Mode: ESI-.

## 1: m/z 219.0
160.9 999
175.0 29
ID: Ion formula C8H5Cl2O3-; adduct and structure open. A better scan would help confirm this. RT 8.2 min. Energy setting: 35.

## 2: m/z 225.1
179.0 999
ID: Tentative composition C7H13O8-. Another ion of the same compound would help confirm this. RT 7.7 min. Energy setting: 35.

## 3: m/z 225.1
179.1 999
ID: Tentative composition C7H13O8-. Another ion of the same compound would help confirm this. RT 7.9 min. Energy setting: 35.

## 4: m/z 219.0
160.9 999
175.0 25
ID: Ion formula C8H5Cl2O3-; adduct and structure open. A better scan would help confirm this. RT 8.1 min. Energy setting: 35.

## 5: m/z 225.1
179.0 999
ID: Tentative composition C7H13O8-. A better scan would help confirm this. RT 7.4 min. Energy setting: 35.

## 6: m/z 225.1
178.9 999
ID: Ion formula C7H13O8-; adduct and structure open. Another ion of the same compound would help confirm this. RT 8.0 min. Energy setting: 35.

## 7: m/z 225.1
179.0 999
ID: Tentative composition C7H13O8-. Another ion of the same compound would help confirm this. RT 7.9 min. Energy setting: 35.

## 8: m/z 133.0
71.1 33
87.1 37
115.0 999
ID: Ion formula C4H5O5-; adduct and structure open. A better scan would help confirm this. RT 7.9 min. Energy setting: 35.

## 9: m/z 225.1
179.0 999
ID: Tentative composition C7H13O8-. Another ion of the same compound would help confirm this. RT 7.9 min. Energy setting: 35.

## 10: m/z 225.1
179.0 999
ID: Ion formula C7H13O8-; adduct and structure open. Another ion of the same compound would help confirm this. RT 7.7 min. Energy setting: 35.

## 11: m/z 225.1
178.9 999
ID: Tentative composition C7H13O8-. Another ion of the same compound would help confirm this. RT 7.9 min. Energy setting: 35.

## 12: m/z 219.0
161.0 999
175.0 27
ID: Tentative composition C8H5Cl2O3-. A better scan would help confirm this. RT 8.2 min. Energy setting: 35.

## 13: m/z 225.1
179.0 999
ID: Tentative composition C7H13O8-. A better scan would help confirm this. RT 7.4 min. Energy setting: 35.

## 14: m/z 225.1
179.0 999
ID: Tentative composition C7H13O8-. Another ion of the same compound would help confirm this. RT 7.8 min. Energy setting: 35.

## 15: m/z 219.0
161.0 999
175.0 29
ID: Reads as inorganic or metal-containing ion. A better scan would help confirm this. RT 8.1 min. Energy setting: 35.

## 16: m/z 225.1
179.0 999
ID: Tentative composition C7H13O8-. Another ion of the same compound would help confirm this. RT 7.8 min. Energy setting: 35.

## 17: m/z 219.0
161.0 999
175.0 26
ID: Tentative composition C8H5Cl2O3-. RT 8.2 min. Energy setting: 35.

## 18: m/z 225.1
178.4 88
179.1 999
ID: Tentative composition C7H13O8-. Another ion of the same compound would help confirm this. RT 7.7 min. Energy setting: 35.

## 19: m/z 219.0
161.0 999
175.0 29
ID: Ion formula C8H5Cl2O3-; adduct and structure open. A better scan would help confirm this. RT 8.2 min. Energy setting: 35.

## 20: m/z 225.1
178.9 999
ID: Tentative composition C7H13O8-. A better scan would help confirm this. RT 7.4 min. Energy setting: 35.

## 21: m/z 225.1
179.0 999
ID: Tentative composition C7H13O8-. A better scan would help confirm this. RT 7.4 min. Energy setting: 35.

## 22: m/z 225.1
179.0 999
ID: Ion formula C7H13O8-; adduct and structure open. Another ion of the same compound would help confirm this. RT 7.7 min. Energy setting: 35.

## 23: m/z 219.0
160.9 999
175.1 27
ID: Tentative composition C8H5Cl2O3-. A better scan would help confirm this. RT 8.1 min. Energy setting: 35.

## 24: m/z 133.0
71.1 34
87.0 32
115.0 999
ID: Tentative composition C4H5O5-. A better scan would help confirm this. RT 8.2 min. Energy setting: 35.

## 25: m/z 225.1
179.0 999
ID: Tentative composition C7H13O8-. Another ion of the same compound would help confirm this. RT 8.0 min. Energy setting: 35.

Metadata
Listed for the study as a whole: Jatropha curcas, blank sample
MS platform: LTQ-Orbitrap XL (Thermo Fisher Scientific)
Sample: dev stage: stage 4; organism: Jatropha curcas; tissue: fruit
Study: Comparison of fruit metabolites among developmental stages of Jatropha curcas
